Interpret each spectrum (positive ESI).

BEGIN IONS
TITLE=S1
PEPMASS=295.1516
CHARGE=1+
295.1514 100 C14H24NaO5+ (precursor)
123.0418 30 C5H8NaO2+
237.1112 18
95.0856 15 C7H11+
207.0999 12 C10H16NaO3+ (loss of C4H8O2)
81.0702 12 C6H9+
179.1051 10 C9H16NaO2+
123.0806 9 C8H11O+
235.1311 9 C12H20NaO3+ (loss of C2H4O2)
93.0699 9 C7H9+
109.1014 9 C8H13+
107.0858 7 C8H11+
203.1033 7 C11H16NaO2+ (loss of C3H8O3)
277.2156 4
END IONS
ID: Tentative composition C14H24NaO5+. Retention time: 9.8 min.

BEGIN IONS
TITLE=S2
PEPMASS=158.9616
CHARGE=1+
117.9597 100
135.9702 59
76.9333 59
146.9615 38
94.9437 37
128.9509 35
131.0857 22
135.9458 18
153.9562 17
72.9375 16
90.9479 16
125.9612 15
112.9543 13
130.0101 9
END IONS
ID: Reads as inorganic or metal-containing ion. Retention time: 9.8 min.

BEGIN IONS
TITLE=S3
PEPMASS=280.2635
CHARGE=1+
280.2635 100 C18H34NO+ (precursor)
81.0701 22 C6H9+
95.0858 18 C7H11+
79.0546 11 C6H7+
250.2539 10 C17H32N+ (loss of CH2O)
91.0542 5 C7H7+
109.1014 5 C8H13+
93.0700 4 C7H9+
83.0860 4 C6H11+
105.0700 4 C8H9+
82.0656 4 C5H8N+
119.0857 4 C9H11+
123.1176 3 C9H15+
129.0699 3
END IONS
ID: A weak lead: SPB 18:2;O2, C18H35NO2, [M+H-H2O]+. Retention time: 9.8 min.

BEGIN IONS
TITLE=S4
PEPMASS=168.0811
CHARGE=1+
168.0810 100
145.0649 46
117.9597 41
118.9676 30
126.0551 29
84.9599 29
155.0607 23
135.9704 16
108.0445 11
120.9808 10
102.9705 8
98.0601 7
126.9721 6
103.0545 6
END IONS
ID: No formula scored well. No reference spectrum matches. Retention time: 9.8 min.

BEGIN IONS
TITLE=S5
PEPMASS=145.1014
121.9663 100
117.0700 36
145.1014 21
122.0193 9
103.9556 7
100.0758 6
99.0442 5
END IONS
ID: Tentative composition C11H13+. May be an in-source fragment. Much of the strong signal is not assigned to this ion. Retention time: 9.8 min.

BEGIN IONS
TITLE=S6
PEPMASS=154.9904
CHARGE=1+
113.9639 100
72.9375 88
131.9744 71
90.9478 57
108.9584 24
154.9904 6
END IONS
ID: Reads as inorganic or metal-containing ion. Retention time: 9.9 min.

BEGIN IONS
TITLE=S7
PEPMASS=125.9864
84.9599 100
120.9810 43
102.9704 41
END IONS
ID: Reads as calcium adduct ion (CaC3H4NO2+). Retention time: 9.9 min.

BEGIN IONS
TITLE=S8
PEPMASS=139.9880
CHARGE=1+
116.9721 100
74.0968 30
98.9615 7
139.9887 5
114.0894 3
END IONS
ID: Reads as inorganic or metal-containing ion. Retention time: 10.0 min.

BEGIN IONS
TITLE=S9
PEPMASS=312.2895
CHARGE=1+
294.2790 100 C19H36NO+ (loss of H2O)
86.0603 85 C4H8NO+
95.0857 35 C7H11+
81.0702 32 C6H9+
79.0545 20 C6H7+
83.0858 19 C6H11+
109.1014 19 C8H13+
105.0700 16 C8H9+
264.2686 15 C18H34N+ (loss of CH4O2)
97.1013 15 C7H13+
93.0701 15 C7H9+
91.0544 14 C7H7+
133.1013 12 C10H13+
276.2686 12 C19H34N+ (loss of 2 H2O)
END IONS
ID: A weak lead: SPB 19:2;O2, C19H37NO2, [M+H]+. Retention time: 10.0 min.

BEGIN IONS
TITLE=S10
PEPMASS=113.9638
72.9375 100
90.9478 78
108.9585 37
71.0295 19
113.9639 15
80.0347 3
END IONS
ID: Reads as iron adduct ion (FeC2H4NO+). Retention time: 10.0 min.

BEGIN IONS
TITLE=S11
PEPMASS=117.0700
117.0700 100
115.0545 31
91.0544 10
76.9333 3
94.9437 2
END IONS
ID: The ion is C9H9+. Retention time: 10.0 min.

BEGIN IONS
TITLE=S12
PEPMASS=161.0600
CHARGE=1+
143.0494 100 C10H7O+ (loss of H2O)
115.0545 55 C9H7+ (loss of CH2O2)
161.0600 54 C10H9O2+ (precursor)
117.0701 35 C9H9+ (loss of CO2)
133.0650 16 C9H9O+ (loss of CO)
105.0701 14 C8H9+ (loss of C2O2)
133.1013 9
119.0858 8
119.9573 6
91.0543 6 C7H7+ (loss of C3H2O2)
137.9678 4
END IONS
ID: Likely formula C10H8O2 ([M+H]+, ion C10H9O2+). Retention time: 10.2 min.

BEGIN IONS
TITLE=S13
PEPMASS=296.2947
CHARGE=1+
296.2946 100 C19H38NO+ (precursor)
133.0651 15
266.2843 14 C18H36N+ (loss of CH2O)
278.2842 11 C19H36N+ (loss of H2O)
81.0702 7 C6H9+
95.0857 6 C7H11+
83.0857 5 C6H11+
93.0700 4 C7H9+
79.0545 4 C6H7+
107.0856 3 C8H11+
82.0654 3 C5H8N+
109.1013 3 C8H13+
97.1013 3 C7H13+
71.0858 2 C5H11+
END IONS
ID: The ion is C19H38NO+. Retention time: 10.3 min.

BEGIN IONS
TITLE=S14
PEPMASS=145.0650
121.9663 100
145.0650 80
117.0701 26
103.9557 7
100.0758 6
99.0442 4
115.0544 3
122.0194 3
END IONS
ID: The ion is C10H9O+. Retention time: 10.3 min.

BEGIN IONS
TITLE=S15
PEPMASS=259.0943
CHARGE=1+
259.0943 100 C13H16NaO4+ (precursor)
157.0263 10 C8H6NaO2+
97.0649 9 C6H9O+
125.0573 4 C5H10NaO2+
215.0707 2
240.2685 2
163.0394 2 C9H7O3+ (loss of C4H9NaO)
95.0855 2 C7H11+
149.1329 2
93.0702 2 C7H9+
123.0806 2 C8H11O+
81.0704 2 C6H9+
201.1276 1
83.0855 1 C6H11+
END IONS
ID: Tentative composition C13H16NaO4+. Retention time: 10.3 min.

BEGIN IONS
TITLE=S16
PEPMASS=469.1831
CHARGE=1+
469.1835 100 C24H30NaO8+ (precursor)
133.0650 40 C9H9O+
319.1151 11 C15H20NaO6+
123.0419 9 C5H8NaO2+
121.0645 7 C8H9O+
81.0700 4 C6H9+
109.1011 3 C8H13+
209.0783 3 C9H14NaO4+
119.0856 3 C9H11+
95.0858 3 C7H11+
223.0935 3 C10H16NaO4+
107.0861 2 C8H11+
101.0595 2 C5H9O2+
93.0702 2 C7H9+
END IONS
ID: Likely formula C24H30O8 ([M+Na]+, ion C24H30NaO8+). Retention time: 10.3 min.

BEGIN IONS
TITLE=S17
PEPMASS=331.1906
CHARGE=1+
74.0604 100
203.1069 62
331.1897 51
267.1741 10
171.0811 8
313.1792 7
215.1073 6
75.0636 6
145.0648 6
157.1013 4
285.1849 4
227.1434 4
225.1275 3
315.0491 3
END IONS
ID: The ion is C20H27O4+. Retention time: 10.4 min.

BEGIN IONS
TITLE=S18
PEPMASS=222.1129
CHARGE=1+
181.1226 100
222.1130 92 C12H16NO3+ (precursor)
119.0494 64 C8H7O+
178.1230 47 C11H16NO+ (loss of CO2)
91.0544 40 C7H7+
135.0443 36 C8H7O2+ (loss of C4H9NO)
163.0393 16 C9H7O3+ (loss of C3H9N)
118.0414 13 C8H6O+•
163.1123 12 C11H15O+ (loss of CHNO2)
135.1169 10 C10H15+ (loss of C2HNO3)
107.0493 7 C7H7O+
107.0857 6 C8H11+
95.0857 5 C7H11+
121.1012 4 C9H13+
END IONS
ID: The ion is C12H16NO3+. Retention time: 10.5 min.

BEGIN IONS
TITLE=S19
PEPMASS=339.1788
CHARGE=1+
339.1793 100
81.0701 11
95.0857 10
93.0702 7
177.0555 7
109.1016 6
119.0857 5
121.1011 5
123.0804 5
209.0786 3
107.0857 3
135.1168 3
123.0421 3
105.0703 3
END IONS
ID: Fragments with one fitting formula: 135.1168 C10H15+, 121.1011 C9H13+, 119.0857 C9H11+, 109.1016 C8H13+, 107.0857 C8H11+, 105.0703 C8H9+, 95.0857 C7H11+, 93.0702 C7H9+, 81.0701 C6H9+. Formula candidates: C16H26F3O4+ 0.15. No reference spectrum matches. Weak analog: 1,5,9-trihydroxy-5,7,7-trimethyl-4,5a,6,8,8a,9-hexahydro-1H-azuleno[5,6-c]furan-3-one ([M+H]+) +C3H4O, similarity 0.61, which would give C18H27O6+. Retention time: 10.5 min.

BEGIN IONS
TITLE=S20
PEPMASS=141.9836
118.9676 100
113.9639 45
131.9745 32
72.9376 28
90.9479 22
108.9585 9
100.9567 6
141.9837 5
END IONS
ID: Reads as inorganic or metal-containing ion. Retention time: 10.6 min.

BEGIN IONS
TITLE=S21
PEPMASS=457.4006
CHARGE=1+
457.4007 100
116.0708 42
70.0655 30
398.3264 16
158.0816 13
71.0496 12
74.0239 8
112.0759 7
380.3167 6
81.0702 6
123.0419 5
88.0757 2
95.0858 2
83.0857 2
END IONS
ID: Mass differences fit C3H9N to 398.3264. Fragments with one fitting formula: 116.0708 C5H10NO2+, 95.0858 C7H11+, 88.0757 C4H10NO+, 83.0857 C6H11+, 81.0702 C6H9+, 74.0239 C2H4NO2+, 71.0496 C4H7O+, 70.0655 C4H8N+. Commonly read as 70.0655 (proline immonium), though other structures fit. Formula candidates: C26H53N2O4+ 0.43. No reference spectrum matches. Retention time: 10.6 min.

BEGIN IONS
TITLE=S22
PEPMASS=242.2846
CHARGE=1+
242.2847 100 C16H36N+ (precursor)
71.0860 27 C5H11+
85.1014 16 C6H13+
END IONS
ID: The ion is C16H36N+. Retention time: 10.7 min.

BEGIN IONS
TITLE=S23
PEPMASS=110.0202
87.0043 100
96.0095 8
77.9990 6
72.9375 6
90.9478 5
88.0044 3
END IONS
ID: Reads as magnesium adduct ion (MgC2H4N3O+). Retention time: 10.7 min.

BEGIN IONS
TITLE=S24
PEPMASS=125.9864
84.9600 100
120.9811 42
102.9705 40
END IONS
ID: Reads as calcium adduct ion (CaC3H4NO2+). Retention time: 10.7 min.

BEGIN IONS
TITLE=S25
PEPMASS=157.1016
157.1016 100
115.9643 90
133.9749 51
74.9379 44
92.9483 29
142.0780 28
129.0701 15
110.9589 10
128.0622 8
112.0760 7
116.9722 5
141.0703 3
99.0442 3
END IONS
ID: Tentative composition C12H13+. Much of the strong signal is not assigned to this ion. Retention time: 10.8 min.

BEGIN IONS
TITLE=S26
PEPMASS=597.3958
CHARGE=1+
597.3984 100 C40H53O4+ (precursor)
203.1796 35 C15H23+
107.0857 30 C8H11+
123.1173 28 C9H15+
109.1013 25 C8H13+
147.1172 25 C11H15+
95.0859 23 C7H11+
81.0702 22 C6H9+
119.0858 20 C9H11+
121.1014 20 C9H13+
93.0701 18 C7H9+
105.0701 16 C8H9+
259.0966 15 C15H15O4+
135.1174 15 C10H15+
END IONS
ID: Tentative composition C40H53O4+. Retention time: 10.8 min.

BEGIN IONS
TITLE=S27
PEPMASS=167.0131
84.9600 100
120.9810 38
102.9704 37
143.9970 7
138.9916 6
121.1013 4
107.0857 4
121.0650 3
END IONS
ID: Reads as inorganic or metal-containing ion. Retention time: 10.8 min.

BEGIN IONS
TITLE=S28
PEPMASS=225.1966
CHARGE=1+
225.1967 100 C13H25N2O+ (precursor)
100.1122 44 C6H14N+
143.1181 11 C7H15N2O+ (loss of C6H10)
83.0858 10 C6H11+
91.0544 2
119.0857 2
95.0858 2
210.9217 2
81.0702 1
220.9063 1
END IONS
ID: [M+H]+ of C13H24N2O; best candidate, uncertain: Dicyclohexylurea, O=C(NC1CCCCC1)NC1CCCCC1. Retention time: 10.9 min.
Ranked candidates for C13H24N2O [M+H]+: Dicyclohexylurea, O=C(NC1CCCCC1)NC1CCCCC1 (69%); not listed (31%)

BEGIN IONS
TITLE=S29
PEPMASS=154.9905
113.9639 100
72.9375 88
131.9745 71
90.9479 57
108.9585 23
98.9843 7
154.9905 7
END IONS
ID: Reads as inorganic or metal-containing ion. Retention time: 11.0 min.

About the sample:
Species named by the depositors: Solanum lycopersicum
Instrument: Q Exactive
Preparation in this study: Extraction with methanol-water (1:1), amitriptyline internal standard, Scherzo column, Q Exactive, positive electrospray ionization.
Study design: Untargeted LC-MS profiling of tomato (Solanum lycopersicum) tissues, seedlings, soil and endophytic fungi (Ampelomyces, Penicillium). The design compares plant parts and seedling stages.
Extract: methanol-water (1:1)
Material: soil
Method: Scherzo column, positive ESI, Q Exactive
Data set: Tomato Endophyte Positive Mode
